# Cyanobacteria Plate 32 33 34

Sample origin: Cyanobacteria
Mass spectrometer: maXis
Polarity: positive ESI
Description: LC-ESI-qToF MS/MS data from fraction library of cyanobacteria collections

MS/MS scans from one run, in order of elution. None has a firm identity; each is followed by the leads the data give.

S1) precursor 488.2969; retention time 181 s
{237.1060/41 413.2638/104[C24H38NaO4+ loss of C2H5NO2] 414.2677/43 470.2901/97[C26H41NNaO5+ loss of H2O] 471.2937/85[C26H42NNaO5+•] 488.2973/999[C26H43NNaO6+ precursor]}
Assignment: [M+Na]+ of C26H43NO6; probably glycocholic acid, CC(CCC(=O)NCC(=O)O)C1CCC2C3C(O)CC4CC(O)CCC4(C)C3CC(O)C12C or a near isomer. Likely class: Steroids and steroid derivatives. Estimated probability 0.80.
Chance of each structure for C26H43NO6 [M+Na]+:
- 0.38 glycocholic acid, CC(CCC(=O)NCC(=O)O)C1CCC2C3C(O)CC4CC(O)CCC4(C)C3CC(O)C12C
- 0.11 CC(CCC(=O)NCC(=O)O)C1CCC2C3CC(O)C4CC(O)CCC4(C)C3CC(O)C12C
- 0.05 CC(CCC(=O)NCC(=O)O)C1CCC2C3(O)CCC4CC(O)CCC4(C)C3CC(O)C12C
- 0.46 something else

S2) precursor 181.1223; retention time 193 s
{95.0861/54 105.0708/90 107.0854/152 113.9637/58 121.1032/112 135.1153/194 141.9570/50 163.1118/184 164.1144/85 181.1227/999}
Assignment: Ion formula C11H17O2+; adduct and structure open. This scan alone may not settle the call.

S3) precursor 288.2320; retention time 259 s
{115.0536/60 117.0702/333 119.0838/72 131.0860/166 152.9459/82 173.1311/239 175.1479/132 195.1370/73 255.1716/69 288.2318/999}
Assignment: Ion formula C19H30NO+; adduct and structure open. This scan alone may not settle the call.

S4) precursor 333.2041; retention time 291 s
{105.0712/29 205.1179/101 207.1013/27 221.1162/27 245.1505/54[C14H22NaO2+ loss of C4H8O2] 246.1588/999 247.1609/120 278.1476/119 315.1881/25 333.2015/169[C18H30NaO4+ precursor]}
Assignment: Best ion formula, uncertain: C18H30NaO4+. This scan alone may not settle the call. Estimated probability 0.85.

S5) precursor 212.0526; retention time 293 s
{109.0110/199[C6H5S+ loss of C7H5N] 110.0111/25 156.0872/43 199.0653/21 212.0531/999[C13H10NS+ precursor]}
Assignment: Ion formula C13H10NS+; adduct and structure open. This scan alone may not settle the call. Estimated probability 0.98.

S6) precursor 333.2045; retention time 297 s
{206.1271/76 207.0992/999[C10H16NaO3+ loss of C8H14O] 207.1270/58 208.1031/177 246.1595/65 275.1639/52 275.2005/77[C18H27O2+ loss of H3NaO2] 287.1610/399[C16H24NaO3+ loss of C2H6O] 288.1638/71 333.2028/341[C18H30NaO4+ precursor]}
Assignment: Likely formula C18H30O4 ([M+Na]+, ion C18H30NaO4+). Estimated probability 0.85.

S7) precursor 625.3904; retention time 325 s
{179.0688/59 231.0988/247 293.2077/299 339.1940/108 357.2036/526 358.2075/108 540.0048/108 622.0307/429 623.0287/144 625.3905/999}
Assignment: Best ion formula, uncertain: C34H57O10+. The call may need more than this one scan. Some main peaks are unassigned, so the spectrum may be mixed.

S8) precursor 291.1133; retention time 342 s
{105.0680/27 117.0699/15[C9H9+ loss of C6H12ClNaO2] 131.0859/24[C10H11+ loss of C5H10ClNaO2] 133.1016/15[C10H13+ loss of C5H8ClNaO2] 275.2002/31 291.1119/999[C15H21ClNaO2+ precursor]}
Assignment: Likely formula C15H21ClO2 ([M+Na]+, ion C15H21ClNaO2+). This ion alone may not settle the call. Estimated probability 0.70.

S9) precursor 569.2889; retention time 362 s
{107.0494/209[C7H7O+] 133.0666/110 135.0802/999[C9H11O+] 136.0834/67 173.0934/102 191.1067/56[C12H15O2+] 285.1500/217[C18H21O3+] 325.1801/134[C21H25O3+] 326.1847/55 569.2908/889[C36H41O6+ precursor]}
Assignment: Tentatively CC(C)(c1ccc(O)cc1)c1ccc(OCC(O)COc2ccc(C(C)(C)c3ccc(OCC4CO4)cc3)cc2)cc1 or a related isomer (C36H40O6, [M+H]+). Likely class: Benzene and substituted derivatives. Estimated probability 0.51.
Chance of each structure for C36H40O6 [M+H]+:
- 0.30 CC1(C)c2ccc(cc2)OCC(O)COc2ccc(cc2)C(C)(C)c2ccc(cc2)OCC(O)COc2ccc1cc2
- 0.25 CC(C)(c1ccc(O)cc1)c1ccc(OCC(O)COc2ccc(C(C)(C)c3ccc(OCC4CO4)cc3)cc2)cc1
- 0.45 something else

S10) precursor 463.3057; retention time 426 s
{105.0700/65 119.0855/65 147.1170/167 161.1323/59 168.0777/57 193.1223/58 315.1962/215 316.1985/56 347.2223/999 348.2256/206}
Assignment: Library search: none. Tentative formulas, best first: C27H43O6+ (88% of fragment height). Under C27H43O6+: peaks explained: 347.2223 C21H31O4+, 315.1962 C20H27O3+, 193.1223 C12H17O2+, 161.1323 C12H17+, 147.1170 C11H15+, 119.0855 C9H11+, 105.0700 C8H9+.

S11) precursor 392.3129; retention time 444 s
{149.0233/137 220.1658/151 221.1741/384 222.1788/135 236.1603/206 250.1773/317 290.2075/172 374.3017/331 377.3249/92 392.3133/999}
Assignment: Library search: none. Tentative formulas, best first: C19H42N3O5+ (82% of fragment height). Top candidate: [M+H]+ of C19H41N3O5. Under C19H42N3O5+: fragment formulas: 374.3017 C19H40N3O4+, 290.2075 C13H28N3O4+, 236.1603 C9H22N3O4+, 221.1741 C11H25O4+, 220.1658 C9H22N3O3+, 149.0233 C8H5O3+. Precursor loses H2O to 374.3017.

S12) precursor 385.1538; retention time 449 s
{273.0291/999[C12H11NaO4P+ loss of C8H16] 274.0299/197 291.0405/122 305.2585/47 324.3183/54 327.2254/56 383.2519/101 383.2777/97 383.3629/54 385.1508/314[C20H27NaO4P+ precursor]}
Assignment: [M+Na]+ of C20H27O4P, probably 2-Ethylhexyl diphenyl phosphate, CCCCC(CC)COP(=O)(Oc1ccccc1)Oc1ccccc1. Likely class: Organic phosphoric acids and derivatives. This ion alone may not settle the call. Estimated probability 0.80.

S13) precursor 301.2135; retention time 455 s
{91.0543/673[C7H7+] 119.0846/526[C9H11+ loss of C9H19NaO2] 131.0845/716[C10H11+ loss of C8H19NaO2] 133.1017/519[C10H13+ loss of C8H17NaO2] 147.1155/823 161.1306/774 207.1401/580 233.1546/627 285.2200/537 301.2133/999[C18H30NaO2+ precursor]}
Assignment: Best ion formula, uncertain: C18H30NaO2+. Estimated probability 0.84.

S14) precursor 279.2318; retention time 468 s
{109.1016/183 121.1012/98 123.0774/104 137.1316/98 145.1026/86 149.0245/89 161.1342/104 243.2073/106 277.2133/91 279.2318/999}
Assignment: Ion formula C18H31O2+; adduct and structure open.

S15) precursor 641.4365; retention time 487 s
{209.1422/47[C12H19NO2+•] 249.1456/85 317.2086/143 337.2032/43[C20H25N4O+] 347.2186/264 348.2242/74 639.2666/50 639.3369/45 639.4167/91 641.4381/999[C33H58N6NaO5+ precursor]}
Assignment: Best ion formula, uncertain: C33H58N6NaO5+. Likely class: Organonitrogen compounds. Estimated probability 0.81.
Chance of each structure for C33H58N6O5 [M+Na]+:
- 0.09 COc1nc(N(C)C)nc(CCCCCCCCCCO)c1ON(C)c1nc(C)c(O)c(CCCCCCCCCCO)n1
- 0.05 Cc1nc(N(C)Oc2c(CO)nc(N(C)C)nc2CCCCCCCCCCO)nc(CCCCCCCCCCO)c1O
- 0.86 something else

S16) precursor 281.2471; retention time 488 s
{107.0851/248[C8H11+ loss of C10H22O2] 109.1003/266[C8H13+ loss of C10H20O2] 133.1013/262[C10H13+ loss of C8H20O2] 137.0947/260 147.1164/308[C11H15+ loss of C7H18O2] 149.1323/271[C11H17+ loss of C7H16O2] 163.1480/272[C12H19+ loss of C6H14O2] 179.1415/294 245.2260/999[C18H29+ loss of 2 H2O] 263.2367/895[C18H31O+ loss of H2O]}
Assignment: Likely formula C18H32O2 ([M+H]+, ion C18H33O2+). Estimated probability 0.79.

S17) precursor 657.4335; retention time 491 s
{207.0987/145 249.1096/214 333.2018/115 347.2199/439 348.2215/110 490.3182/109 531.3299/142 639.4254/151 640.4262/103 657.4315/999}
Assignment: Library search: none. No formula scored well.

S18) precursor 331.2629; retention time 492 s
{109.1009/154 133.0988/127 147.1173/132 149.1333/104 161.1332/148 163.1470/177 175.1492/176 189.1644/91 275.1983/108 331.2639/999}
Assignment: Tentatively the lipid FA 22:5 (C22H34O2, [M+H]+).

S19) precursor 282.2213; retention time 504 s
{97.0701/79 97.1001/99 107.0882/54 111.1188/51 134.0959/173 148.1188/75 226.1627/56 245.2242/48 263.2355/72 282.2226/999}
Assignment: Ion formula C20H28N+; adduct and structure open. This scan alone may not settle the call.

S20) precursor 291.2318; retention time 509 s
{119.0869/134 121.1012/169[C9H13+ loss of C10H18O2] 133.1017/146[C10H13+ loss of C9H18O2] 135.1178/209[C10H15+ loss of C9H16O2] 147.1163/228[C11H15+ loss of C8H16O2] 149.1322/139[C11H17+ loss of C8H14O2] 171.1164/149 175.1475/152[C13H19+ loss of C6H12O2] 241.1966/132[C18H25+ loss of CH6O2] 291.2323/999[C19H31O2+ precursor]}
Assignment: Best ion formula, uncertain: C19H31O2+. Estimated probability 0.80.

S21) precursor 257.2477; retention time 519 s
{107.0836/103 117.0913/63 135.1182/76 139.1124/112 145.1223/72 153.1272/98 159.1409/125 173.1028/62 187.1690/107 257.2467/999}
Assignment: Likely formula C16H32O2 ([M+H]+, ion C16H33O2+).

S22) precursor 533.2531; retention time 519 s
{500.2212/228[C32H28N4O2+•] 501.2321/63 502.2224/55 505.2590/93[C32H33N4O2+ loss of CO] 515.2433/354[C33H31N4O2+ loss of H2O] 516.2437/229 517.2496/68 518.2335/48[C32H30N4O3+•] 531.3596/49 533.2540/999[C33H33N4O3+ precursor]}
Assignment: Best ion formula, uncertain: C33H33N4O3+. This scan alone may not settle the call. Estimated probability 0.67.

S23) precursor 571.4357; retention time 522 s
{107.0864/226[C8H11+] 109.1013/340[C8H13+] 121.1005/298[C9H13+] 133.1005/269[C10H13+] 135.1169/250[C10H15+] 147.1160/336[C11H15+] 203.1296/239 261.2205/491[C18H29O+] 275.2005/999[C18H27O2+] 293.2097/438[C18H29O3+]}
Assignment: Best ion formula, uncertain: C36H59O5+. Estimated probability 0.70.

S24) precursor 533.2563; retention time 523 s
{315.1935/266 477.2173/104[C31H29N2O3+ loss of C2H4N2] 501.2313/74[C32H29N4O2+ loss of CH4O] 505.2629/95[C32H33N4O2+ loss of CO] 507.2716/75 515.2444/331[C33H31N4O2+ loss of H2O] 516.2458/249 531.2831/375 531.3570/72 533.2562/999[C33H33N4O3+ precursor]}
Assignment: Likely formula C33H32N4O3 ([M+H]+, ion C33H33N4O3+). Likely class: Tetrapyrroles and derivatives. This scan alone may not settle the call. Estimated probability 0.75.

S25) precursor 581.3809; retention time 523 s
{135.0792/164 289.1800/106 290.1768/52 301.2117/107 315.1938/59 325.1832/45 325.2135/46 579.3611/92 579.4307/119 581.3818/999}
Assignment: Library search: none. No formula scored well.

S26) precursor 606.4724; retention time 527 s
{107.0849/135[C8H11+] 145.0993/139 159.1181/112 173.1288/117 257.1909/104[C18H25O+] 275.2002/999[C18H27O2+] 276.2032/229 277.2150/114[C18H29O2+] 293.2091/480[C18H29O3+] 294.2145/116}
Assignment: Best ion formula, uncertain: C36H64NO6+. Estimated probability 0.76.

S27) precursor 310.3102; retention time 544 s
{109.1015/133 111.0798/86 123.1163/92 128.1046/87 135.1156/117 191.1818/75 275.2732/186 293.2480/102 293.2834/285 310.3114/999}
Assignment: Best ion formula, uncertain: C20H40NO+.

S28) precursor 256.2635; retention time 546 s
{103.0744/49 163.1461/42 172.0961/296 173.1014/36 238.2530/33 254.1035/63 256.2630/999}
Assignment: Best ion formula, uncertain: C16H34NO+.

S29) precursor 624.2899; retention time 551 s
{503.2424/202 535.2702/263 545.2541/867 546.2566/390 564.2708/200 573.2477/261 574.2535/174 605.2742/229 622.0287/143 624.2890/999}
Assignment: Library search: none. No formula scored well. Precursor loses C2H4O2 to 564.2708.

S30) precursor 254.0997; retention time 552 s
{172.0960/999[C8H14NO3+ loss of C2H3NaO2] 173.1013/273 174.0996/138 238.2482/123 254.0999/345[C10H17NNaO5+ precursor]}
Assignment: Likely formula C10H17NO5 ([M+Na]+, ion C10H17NNaO5+). Likely class: Carboxylic acids and derivatives. This scan alone may not settle the call. Estimated probability 0.71.
Chance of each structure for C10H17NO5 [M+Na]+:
- 0.35 2-[acetyl(2-acetyloxyethyl)amino]ethyl acetate, CC(=O)OCCN(CCOC(C)=O)C(C)=O
- 0.65 something else

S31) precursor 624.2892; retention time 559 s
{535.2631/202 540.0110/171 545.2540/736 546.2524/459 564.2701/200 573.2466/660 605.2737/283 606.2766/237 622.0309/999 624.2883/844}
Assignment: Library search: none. No formula scored well. Precursor loses H2O to 606.2766, C2H4O2 to 564.2701.

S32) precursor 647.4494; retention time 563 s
{263.1273/120[C15H19O4+] 291.1908/91 347.2190/110[C19H32NaO4+] 361.2342/184[C20H34NaO4+] 389.2300/165[C21H34NaO5+] 405.2269/103[C21H34NaO6+] 473.3215/174[C27H46NaO5+ loss of C9H18O3] 609.4124/111 645.4868/90 647.4503/999[C36H64NaO8+ precursor]}
Assignment: Best ion formula, uncertain: C36H64NaO8+. Estimated probability 0.55.

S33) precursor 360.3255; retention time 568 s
{105.0700/433[C8H9+] 106.0735/44 122.0973/88[C8H12N+] 256.2601/26 257.2679/53 360.3257/999[C24H42NO+ precursor]}
Assignment: [M+H]+ of C24H41NO; probably C16 0 N-Acyl 2-phenylethylamine, CCCCCCCCCCCCCCCC(=O)NCCc1ccccc1 or a near isomer. Likely class: Fatty Acyls. Estimated probability 0.80.
Chance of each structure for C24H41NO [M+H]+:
- 0.80 C16 0 N-Acyl 2-phenylethylamine, CCCCCCCCCCCCCCCC(=O)NCCc1ccccc1
- 0.20 something else

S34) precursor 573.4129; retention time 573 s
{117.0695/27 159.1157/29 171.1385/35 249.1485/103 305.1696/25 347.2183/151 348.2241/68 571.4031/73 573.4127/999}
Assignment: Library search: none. No formula scored well. Low-mass fragments fit 171.1385 C10H19O2+, 117.0695 C9H9+.
